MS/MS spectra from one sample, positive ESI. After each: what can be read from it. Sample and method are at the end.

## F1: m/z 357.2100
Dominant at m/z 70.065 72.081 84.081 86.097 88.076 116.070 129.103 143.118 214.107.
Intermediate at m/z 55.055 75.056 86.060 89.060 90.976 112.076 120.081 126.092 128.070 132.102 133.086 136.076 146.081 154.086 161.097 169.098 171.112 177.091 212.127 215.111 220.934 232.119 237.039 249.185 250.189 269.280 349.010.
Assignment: Small ions: 146.081 C6H12NO3+, 120.081 C8H10N+, 116.070 C5H10NO2+, 89.060 C4H9O2+, 88.076 C4H10NO+, 86.097 C5H12N+, 86.060 C4H8NO+, 84.081 C5H10N+, 75.056 C2H7N2O+, 72.081 C4H10N+, 70.065 C4H8N+, 55.055 C4H7+. Often a marker: 120.081 (phenylalanine immonium), 89.060 (polyethylene glycol unit), 86.097 (leucine or isoleucine immonium); isomers are possible. No formula scored well. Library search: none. RT 125 s.

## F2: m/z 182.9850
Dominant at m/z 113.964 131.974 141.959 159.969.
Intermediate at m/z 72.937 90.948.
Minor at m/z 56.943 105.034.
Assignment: Likely inorganic or metal-containing ion. Confidence 0.80. RT 126 s.

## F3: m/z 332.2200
Dominant at m/z 86.096 [C5H12N+] 173.128 [C8H17N2O2+].
Intermediate at m/z 60.045 [C2H6NO+] 87.055 [C3H7N2O+] 123.044 [C7H7O2+] 128.107 [C7H14NO+] 149.060 [C9H9O2+] 174.132 187.075 201.123 [C9H17N2O3+] 279.101 297.111.
Minor at m/z 132.102 145.065 [C10H9O+] 205.086.
Assignment: [M+H]+ of C15H29N3O5; a weak lead is Ser-Ile-Ile, CCC(C)C(NC(=O)C(NC(=O)C(N)CO)C(C)CC)C(=O)O or something close to it. Class: Carboxylic acids and derivatives. Confidence 0.51. RT 131 s.
Possible structures for C15H29N3O5 [M+H]+ (probability): Ser-Ile-Ile, CCC(C)C(NC(=O)C(NC(=O)C(N)CO)C(C)CC)C(=O)O: 9%; Ser-Leu-Leu, CC(C)CC(NC(=O)C(CC(C)C)NC(=O)C(N)CO)C(=O)O: 4%; Ser-Ile-Leu, CCC(C)C(NC(=O)C(N)CO)C(=O)NC(CC(C)C)C(=O)O: 3%; not listed: 84%

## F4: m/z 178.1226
Dominant at m/z 119.049 [C8H7O+ loss of C3H9N] 178.123 [C11H16NO+ precursor].
Intermediate at m/z 58.066 [C3H8N+] 91.054 [C7H7+ loss of C4H9NO] 128.951.
Minor at m/z 55.935 59.050 [C3H7O+] 59.073 119.086 120.052 131.085 [C10H11+ loss of CH5NO] 133.101 135.945 146.961 149.023 153.956 155.975 159.081.
Assignment: [M]+ of C11H16NO; a weak lead is trimethyl(phenacyl)azanium, C[N+](C)(C)CC(=O)c1ccccc1 or something close to it. Confidence 0.51. RT 133 s.
Possible structures for C11H16NO [M]+ (probability): trimethyl(phenacyl)azanium, C[N+](C)(C)CC(=O)c1ccccc1: 37%; not listed: 63%

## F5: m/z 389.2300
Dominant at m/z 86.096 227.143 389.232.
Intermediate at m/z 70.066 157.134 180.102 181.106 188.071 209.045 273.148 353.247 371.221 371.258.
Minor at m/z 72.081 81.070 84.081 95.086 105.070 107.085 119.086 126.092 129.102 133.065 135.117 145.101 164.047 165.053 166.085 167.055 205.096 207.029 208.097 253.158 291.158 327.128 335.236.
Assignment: Mass differences fit H2O to 371.221. Small ions: 145.101 C11H13+, 135.117 C10H15+, 126.092 C7H12NO+, 119.086 C9H11+, 107.085 C8H11+, 105.070 C8H9+, 95.086 C7H11+, 86.096 C5H12N+, 84.081 C5H10N+, 81.070 C6H9+, 72.081 C4H10N+, 70.066 C4H8N+. Often a marker: 86.096 (leucine or isoleucine immonium), 70.066 (proline immonium); isomers are possible. No formula scored well. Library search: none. RT 157 s.

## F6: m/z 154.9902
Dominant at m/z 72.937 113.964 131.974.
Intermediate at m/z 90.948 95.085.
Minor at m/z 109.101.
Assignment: Likely inorganic or metal-containing ion. Confidence 0.80. RT 161 s.

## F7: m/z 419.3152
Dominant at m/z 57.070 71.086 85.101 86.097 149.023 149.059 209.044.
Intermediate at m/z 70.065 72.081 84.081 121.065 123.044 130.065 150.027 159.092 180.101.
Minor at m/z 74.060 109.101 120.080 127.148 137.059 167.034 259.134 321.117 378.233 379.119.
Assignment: Small ions: 130.065 C9H8N+, 86.097 C5H12N+, 85.101 C6H13+, 84.081 C5H10N+, 72.081 C4H10N+, 71.086 C5H11+, 70.065 C4H8N+, 57.070 C4H9+. Often a marker: 86.097 (leucine or isoleucine immonium), 70.065 (proline immonium); isomers are possible. No formula scored well. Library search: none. RT 162 s.

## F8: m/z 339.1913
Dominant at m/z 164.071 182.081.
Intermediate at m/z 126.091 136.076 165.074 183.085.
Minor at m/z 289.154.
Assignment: Tentative composition C20H28NaO3+. Another ion of the same compound would help confirm this. Some main peaks are unassigned, so the spectrum may be mixed. RT 167 s.

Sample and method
Organism: Rattus norvegicus
Acquired on: Q Exactive
Preparation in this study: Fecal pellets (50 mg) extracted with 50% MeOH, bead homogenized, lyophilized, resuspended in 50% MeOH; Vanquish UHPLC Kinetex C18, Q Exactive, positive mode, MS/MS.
Material: feces
Dataset: ONR RatStudy
Repository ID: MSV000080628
